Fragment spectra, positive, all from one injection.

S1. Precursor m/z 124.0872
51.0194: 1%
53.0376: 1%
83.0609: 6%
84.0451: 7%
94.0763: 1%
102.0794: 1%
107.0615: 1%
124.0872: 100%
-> Tentative composition C6H10N3+. This scan alone may not settle the call. It comes off at 8.4 min.

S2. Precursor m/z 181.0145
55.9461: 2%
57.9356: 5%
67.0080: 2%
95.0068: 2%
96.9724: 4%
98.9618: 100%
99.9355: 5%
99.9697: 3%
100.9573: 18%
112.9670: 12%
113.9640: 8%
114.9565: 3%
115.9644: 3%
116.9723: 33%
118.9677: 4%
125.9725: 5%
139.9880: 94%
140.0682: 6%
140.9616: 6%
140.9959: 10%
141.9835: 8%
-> Likely inorganic or metal-containing ion. (p = 0.80). It comes off at 8.3 min.

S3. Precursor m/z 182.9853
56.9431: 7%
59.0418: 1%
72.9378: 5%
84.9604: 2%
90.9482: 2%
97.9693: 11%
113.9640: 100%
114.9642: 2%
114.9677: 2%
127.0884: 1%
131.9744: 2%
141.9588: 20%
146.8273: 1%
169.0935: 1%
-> Likely inorganic or metal-containing ion. (p = 0.80). It comes off at 8.5 min.

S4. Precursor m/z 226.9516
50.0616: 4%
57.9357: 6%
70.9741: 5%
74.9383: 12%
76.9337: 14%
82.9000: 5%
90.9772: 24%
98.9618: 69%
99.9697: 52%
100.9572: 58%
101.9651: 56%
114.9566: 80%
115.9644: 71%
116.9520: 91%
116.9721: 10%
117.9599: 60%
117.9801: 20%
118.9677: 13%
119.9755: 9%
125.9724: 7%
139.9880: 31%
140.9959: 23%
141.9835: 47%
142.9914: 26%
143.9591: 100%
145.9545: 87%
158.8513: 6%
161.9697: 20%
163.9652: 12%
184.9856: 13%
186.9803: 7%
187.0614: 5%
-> Likely inorganic or metal-containing ion. (p = 0.80). It comes off at 8.3 min.

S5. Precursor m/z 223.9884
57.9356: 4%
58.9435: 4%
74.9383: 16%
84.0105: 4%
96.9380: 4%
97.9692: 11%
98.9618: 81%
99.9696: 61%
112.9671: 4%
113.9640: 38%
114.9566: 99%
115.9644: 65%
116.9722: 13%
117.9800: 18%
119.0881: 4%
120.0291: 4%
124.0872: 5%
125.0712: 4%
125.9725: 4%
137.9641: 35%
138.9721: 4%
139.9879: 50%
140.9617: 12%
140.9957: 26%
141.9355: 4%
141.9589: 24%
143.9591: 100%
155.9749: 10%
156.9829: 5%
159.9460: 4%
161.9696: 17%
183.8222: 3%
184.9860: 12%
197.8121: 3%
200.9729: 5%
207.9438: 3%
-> Likely inorganic or metal-containing ion. (p = 0.80). It comes off at 8.3 min.

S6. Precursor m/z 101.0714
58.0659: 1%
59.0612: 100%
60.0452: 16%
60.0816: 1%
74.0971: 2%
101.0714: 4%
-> Ion C4H9N2O+, likely [M+H]+ of C4H8N2O; structure open. Class: Carboxylic acids and derivatives. (p = 0.82). It comes off at 8.2 min.
Chance of each structure for C4H8N2O [M+H]+: N-(1-aminoethylidene)acetamide, CC(=O)N=C(C)N: 0.20; N-(methyliminomethyl)acetamide, CN=CNC(C)=O: 0.05; something else: 0.75
Peaks: 59.0612 C2H7N2+ loss of C2H2O; 60.0452 C2H6NO+ loss of C2H3N; 101.0714 C4H9N2O+ precursor

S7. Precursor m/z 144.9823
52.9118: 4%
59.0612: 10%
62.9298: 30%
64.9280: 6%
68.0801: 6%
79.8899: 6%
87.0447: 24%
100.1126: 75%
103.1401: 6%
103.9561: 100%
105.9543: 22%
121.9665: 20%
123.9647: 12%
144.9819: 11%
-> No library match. No confident formula. It comes off at 8.3 min.

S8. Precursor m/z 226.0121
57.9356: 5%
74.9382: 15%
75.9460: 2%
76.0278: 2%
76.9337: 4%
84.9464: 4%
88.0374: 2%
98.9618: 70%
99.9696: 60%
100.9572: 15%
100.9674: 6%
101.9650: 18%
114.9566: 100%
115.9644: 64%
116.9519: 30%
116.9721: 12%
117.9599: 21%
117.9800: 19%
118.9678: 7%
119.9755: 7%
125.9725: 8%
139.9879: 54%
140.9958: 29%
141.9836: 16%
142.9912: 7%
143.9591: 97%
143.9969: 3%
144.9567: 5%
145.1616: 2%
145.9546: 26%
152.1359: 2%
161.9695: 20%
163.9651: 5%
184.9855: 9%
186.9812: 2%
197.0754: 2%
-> Likely inorganic or metal-containing ion. (p = 0.80). It comes off at 8.3 min.

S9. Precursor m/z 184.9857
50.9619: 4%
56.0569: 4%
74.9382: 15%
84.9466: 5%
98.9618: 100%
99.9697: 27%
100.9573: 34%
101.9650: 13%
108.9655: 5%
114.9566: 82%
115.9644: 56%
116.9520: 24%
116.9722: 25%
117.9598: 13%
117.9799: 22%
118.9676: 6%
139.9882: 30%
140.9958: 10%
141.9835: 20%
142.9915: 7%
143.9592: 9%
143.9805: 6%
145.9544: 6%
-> Likely inorganic or metal-containing ion. (p = 0.80). It comes off at 8.3 min.

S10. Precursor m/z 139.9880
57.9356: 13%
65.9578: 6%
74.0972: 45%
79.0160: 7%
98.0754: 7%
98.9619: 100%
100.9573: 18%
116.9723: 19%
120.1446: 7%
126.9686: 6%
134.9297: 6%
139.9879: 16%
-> Likely inorganic or metal-containing ion. (p = 0.65). It comes off at 8.3 min.

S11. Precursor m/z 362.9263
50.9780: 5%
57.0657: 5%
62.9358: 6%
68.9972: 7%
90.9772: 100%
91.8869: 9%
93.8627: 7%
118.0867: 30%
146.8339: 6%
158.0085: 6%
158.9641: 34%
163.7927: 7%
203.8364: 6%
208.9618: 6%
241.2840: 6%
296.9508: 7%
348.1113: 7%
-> Likely inorganic or metal-containing ion. (p = 0.65). It comes off at 8.2 min.

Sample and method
Acquired on: Q Exactive
Study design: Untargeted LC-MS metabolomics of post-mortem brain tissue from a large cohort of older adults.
Run type: blank
Title: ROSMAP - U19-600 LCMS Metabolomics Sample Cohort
